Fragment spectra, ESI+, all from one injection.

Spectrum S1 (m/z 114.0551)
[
1) [44.013, 17] (CH2NO+ (loss of C4H6O))
2) [55.041, 30]
3) [56.050, 100] (C3H6N+ (loss of C2H2O2))
4) [57.069, 26]
5) [59.013, 68] (C2H3O2+ (loss of C3H5N))
6) [79.052, 18]
7) [86.061, 32] (C4H8NO+ (loss of CO))
]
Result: Ion C5H8NO2+, likely [M+H]+ of C5H7NO2; structure open. Eluted at 53.4 min.
Possible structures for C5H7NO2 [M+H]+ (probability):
  N-Methylsuccinimide, CN1C(=O)CCC1=O 17%
  2-ethylidene-1,3-oxazolidin-4-one, CC=C1NC(=O)CO1 3%
  none of these 80%

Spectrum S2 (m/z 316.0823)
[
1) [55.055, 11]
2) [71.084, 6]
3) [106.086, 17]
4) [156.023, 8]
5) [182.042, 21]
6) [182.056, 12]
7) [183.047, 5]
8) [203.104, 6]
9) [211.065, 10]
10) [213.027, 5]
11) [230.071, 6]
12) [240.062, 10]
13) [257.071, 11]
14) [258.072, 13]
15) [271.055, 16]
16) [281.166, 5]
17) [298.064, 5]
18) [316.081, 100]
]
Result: Ion formula probably C10H16N2NaO8+. What was isolated is the M+1 isotope of that ion. Eluted at 53.5 min.

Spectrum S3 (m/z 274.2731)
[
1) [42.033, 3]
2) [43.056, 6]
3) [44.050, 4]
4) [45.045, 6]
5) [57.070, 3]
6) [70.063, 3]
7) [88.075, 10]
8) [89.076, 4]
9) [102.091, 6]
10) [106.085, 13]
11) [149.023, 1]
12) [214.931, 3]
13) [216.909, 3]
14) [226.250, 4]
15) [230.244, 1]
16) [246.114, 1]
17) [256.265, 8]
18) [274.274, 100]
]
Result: Ion formula C16H36NO2+; adduct and structure open. Eluted at 54.1 min.

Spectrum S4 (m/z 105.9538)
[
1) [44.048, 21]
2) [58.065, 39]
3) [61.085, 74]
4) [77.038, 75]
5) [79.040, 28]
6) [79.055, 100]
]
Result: No confident formula. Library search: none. Eluted at 55.8 min.

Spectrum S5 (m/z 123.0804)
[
1) [43.018, 41] (C2H3O+ (loss of C6H8))
2) [43.047, 2]
3) [51.022, 6] (C4H3+ (loss of C4H8O))
4) [67.029, 5]
5) [67.055, 35] (C5H7+ (loss of C3H4O))
6) [93.068, 14]
7) [96.044, 5]
8) [108.056, 11] (C7H8O+•)
9) [121.067, 4]
10) [123.079, 100] (C8H11O+ precursor)
]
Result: Ion formula probably C8H11O+. Eluted at 58.6 min.

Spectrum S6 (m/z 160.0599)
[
1) [42.035, 69] (C2H4N+)
2) [55.040, 6]
3) [56.050, 97]
4) [58.028, 21] (C2H4NO+)
5) [60.046, 16]
6) [60.078, 7]
7) [70.067, 18]
8) [74.060, 100] (C3H8NO+ (loss of C3H2O3))
9) [86.060, 64] (C4H8NO+ (loss of C2H2O3))
10) [132.063, 29]
]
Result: Ion C6H10NO4+, likely [M+H]+ of C6H9NO4; structure open. This scan alone may not settle the call. Eluted at 59.5 min.

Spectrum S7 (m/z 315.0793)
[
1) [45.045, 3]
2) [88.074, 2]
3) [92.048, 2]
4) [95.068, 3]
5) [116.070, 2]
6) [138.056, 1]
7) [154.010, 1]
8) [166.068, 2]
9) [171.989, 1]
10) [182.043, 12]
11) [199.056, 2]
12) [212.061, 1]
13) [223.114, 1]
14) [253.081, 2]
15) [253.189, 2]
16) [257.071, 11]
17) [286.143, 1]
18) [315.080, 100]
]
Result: Likely EDTA, O=C(O)CN(CCN(CC(=O)O)CC(=O)O)CC(=O)O (C10H16N2O8, [M+Na]+). Eluted at 60.0 min.

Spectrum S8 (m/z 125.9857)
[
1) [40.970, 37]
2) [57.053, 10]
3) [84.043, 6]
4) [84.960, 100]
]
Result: Reads as calcium adduct ion (CaC3H4NO2+). Eluted at 61.7 min.

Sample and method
Organism or sample type: Homo sapiens
Instrument: 6545 Q-TOF LC/MS
Study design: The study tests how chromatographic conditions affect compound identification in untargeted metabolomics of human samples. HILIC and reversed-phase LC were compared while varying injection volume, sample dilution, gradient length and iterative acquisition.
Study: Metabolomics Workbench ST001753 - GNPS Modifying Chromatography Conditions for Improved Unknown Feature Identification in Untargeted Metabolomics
Keywords: GNPS
